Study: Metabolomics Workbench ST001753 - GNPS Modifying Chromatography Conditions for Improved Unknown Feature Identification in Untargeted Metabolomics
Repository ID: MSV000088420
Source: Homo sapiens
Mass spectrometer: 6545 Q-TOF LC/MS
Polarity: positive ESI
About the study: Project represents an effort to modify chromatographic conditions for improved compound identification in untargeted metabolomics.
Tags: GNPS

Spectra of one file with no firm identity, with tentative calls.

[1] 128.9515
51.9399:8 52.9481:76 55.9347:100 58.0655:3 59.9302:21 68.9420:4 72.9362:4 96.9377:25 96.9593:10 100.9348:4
Reads as inorganic or metal-containing ion.

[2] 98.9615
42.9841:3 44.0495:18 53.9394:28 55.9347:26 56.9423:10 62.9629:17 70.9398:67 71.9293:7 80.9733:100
Reads as inorganic or metal-containing ion.

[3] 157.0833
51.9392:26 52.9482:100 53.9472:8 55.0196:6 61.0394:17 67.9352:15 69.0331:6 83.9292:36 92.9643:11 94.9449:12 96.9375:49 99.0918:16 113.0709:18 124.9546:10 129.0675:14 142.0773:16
Reads as inorganic or metal-containing ion.

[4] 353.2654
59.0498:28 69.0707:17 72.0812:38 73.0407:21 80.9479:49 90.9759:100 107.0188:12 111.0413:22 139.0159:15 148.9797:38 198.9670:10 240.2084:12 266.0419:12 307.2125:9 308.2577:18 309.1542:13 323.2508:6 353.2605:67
By mass alone: 72.0812 C4H10N+, 69.0707 C5H9+, 59.0498 C3H7O+.

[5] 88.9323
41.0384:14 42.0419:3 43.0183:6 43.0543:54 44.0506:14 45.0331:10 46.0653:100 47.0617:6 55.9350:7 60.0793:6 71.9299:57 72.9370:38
Probably not a sample metabolite as such: iron adduct ion, FeHO2+.

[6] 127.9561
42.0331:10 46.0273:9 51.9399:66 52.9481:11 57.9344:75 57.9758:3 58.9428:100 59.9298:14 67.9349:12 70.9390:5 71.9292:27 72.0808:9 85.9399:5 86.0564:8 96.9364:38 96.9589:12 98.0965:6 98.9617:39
Reads as inorganic or metal-containing ion.

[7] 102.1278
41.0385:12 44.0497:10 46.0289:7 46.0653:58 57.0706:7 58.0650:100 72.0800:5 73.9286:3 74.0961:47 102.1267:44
Likely Triethylamine, CCN(CC)CC (C6H15N, [M+H]+).
Peak formulas, by exact mass: 41.0385 C3H5+ | 44.0497 C2H6N+ | 46.0653 C2H8N+ | 57.0706 C4H9+ | 58.0650 C3H8N+ | 72.0800 C4H10N+ | 74.0961 C4H12N+ | 102.1267 precursor
Structure candidates for C6H15N [M+H]+, most likely first: Triethylamine, CCN(CC)CC 80% | other 20%

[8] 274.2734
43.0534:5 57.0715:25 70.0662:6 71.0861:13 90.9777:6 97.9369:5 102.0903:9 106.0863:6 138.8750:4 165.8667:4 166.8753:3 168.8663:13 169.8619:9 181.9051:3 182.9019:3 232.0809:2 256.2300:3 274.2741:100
Likely formula C16H35NO2 ([M+H]+, ion C16H36NO2+).

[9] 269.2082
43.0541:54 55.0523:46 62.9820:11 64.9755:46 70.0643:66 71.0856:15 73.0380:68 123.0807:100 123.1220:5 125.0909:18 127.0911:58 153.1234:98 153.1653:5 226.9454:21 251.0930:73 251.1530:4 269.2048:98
By mass alone: 71.0856 C5H11+, 43.0541 C3H7+.

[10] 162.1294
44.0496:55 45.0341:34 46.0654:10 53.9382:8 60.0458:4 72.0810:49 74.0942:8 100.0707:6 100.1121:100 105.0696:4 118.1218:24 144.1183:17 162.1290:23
Neutral losses: H2O to 144.1183. By mass alone: 100.1121 C6H14N+, 72.0810 C4H10N+, 46.0654 C2H8N+, 44.0496 C2H6N+.

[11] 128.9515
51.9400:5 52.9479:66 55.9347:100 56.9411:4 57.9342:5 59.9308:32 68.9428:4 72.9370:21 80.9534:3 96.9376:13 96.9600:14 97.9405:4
Reads as inorganic or metal-containing ion.

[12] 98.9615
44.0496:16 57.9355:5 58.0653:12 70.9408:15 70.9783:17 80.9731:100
Reads as inorganic or metal-containing ion.

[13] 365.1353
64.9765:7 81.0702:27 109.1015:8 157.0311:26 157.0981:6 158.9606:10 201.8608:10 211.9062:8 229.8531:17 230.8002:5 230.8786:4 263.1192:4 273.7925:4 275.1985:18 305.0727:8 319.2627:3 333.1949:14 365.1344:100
By mass alone: 109.1015 C8H13+, 81.0702 C6H9+.

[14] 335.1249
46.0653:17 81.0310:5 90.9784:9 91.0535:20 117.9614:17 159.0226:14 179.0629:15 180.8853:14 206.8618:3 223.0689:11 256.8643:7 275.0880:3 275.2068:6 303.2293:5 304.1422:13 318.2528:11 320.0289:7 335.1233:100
Best ion formula, uncertain: C19H20NaO4+.

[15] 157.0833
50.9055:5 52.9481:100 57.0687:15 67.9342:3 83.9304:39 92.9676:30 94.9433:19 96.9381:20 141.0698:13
Reads as inorganic or metal-containing ion.

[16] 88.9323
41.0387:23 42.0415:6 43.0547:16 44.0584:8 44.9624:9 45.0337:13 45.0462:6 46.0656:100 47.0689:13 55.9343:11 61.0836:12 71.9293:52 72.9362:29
Probably not a sample metabolite as such: iron adduct ion, FeHO2+.

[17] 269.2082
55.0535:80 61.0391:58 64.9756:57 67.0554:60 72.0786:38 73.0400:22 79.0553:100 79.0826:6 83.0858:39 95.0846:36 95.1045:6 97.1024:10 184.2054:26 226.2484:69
Best ion formula, uncertain: C14H30NaO3+.

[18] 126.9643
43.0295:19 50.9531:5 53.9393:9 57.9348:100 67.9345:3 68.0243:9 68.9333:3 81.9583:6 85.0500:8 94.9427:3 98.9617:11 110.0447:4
Reads as inorganic or metal-containing ion.

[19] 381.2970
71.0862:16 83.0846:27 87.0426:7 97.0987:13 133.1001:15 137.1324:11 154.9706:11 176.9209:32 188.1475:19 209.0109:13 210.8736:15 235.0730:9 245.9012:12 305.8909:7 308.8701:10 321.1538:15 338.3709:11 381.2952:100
By mass alone: 137.1324 C10H17+, 133.1001 C10H13+, 83.0846 C6H11+, 71.0862 C5H11+.

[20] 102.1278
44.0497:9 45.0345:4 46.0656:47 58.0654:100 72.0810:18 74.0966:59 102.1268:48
Likely Triethylamine, CCN(CC)CC (C6H15N, [M+H]+).
Peak formulas, by exact mass: 44.0497 C2H6N+ | 46.0656 C2H8N+ | 58.0654 C3H8N+ | 72.0810 C4H10N+ | 74.0966 C4H12N+ | 102.1268 precursor
Structure candidates for C6H15N [M+H]+, most likely first: Triethylamine, CCN(CC)CC 80% | other 20%

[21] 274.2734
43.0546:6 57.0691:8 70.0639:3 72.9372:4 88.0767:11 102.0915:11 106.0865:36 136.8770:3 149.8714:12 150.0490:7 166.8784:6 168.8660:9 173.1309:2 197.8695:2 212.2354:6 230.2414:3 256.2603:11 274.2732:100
Tentatively Lauryldiethanolamine, CCCCCCCCCCCCN(CCO)CCO or a related isomer (C16H35NO2, [M+H]+).

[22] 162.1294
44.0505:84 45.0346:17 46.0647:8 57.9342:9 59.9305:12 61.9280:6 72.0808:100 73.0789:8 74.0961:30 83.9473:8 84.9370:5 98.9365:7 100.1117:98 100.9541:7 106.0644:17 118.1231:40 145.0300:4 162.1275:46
By mass alone: 100.1117 C6H14N+, 74.0961 C4H12N+, 72.0808 C4H10N+, 46.0647 C2H8N+.

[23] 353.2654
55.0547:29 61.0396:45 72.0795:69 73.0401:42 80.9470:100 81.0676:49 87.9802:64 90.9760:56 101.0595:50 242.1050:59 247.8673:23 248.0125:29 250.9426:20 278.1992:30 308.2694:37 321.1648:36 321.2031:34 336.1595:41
By mass alone: 73.0401 C2H5N2O+, 55.0547 C4H7+.

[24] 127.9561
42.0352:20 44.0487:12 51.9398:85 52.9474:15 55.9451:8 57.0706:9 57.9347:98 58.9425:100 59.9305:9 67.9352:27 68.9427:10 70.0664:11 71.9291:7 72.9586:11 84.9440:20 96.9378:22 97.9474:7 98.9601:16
Reads as inorganic or metal-containing ion.

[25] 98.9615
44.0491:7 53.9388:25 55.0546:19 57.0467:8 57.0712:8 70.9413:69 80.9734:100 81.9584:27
Reads as inorganic or metal-containing ion.
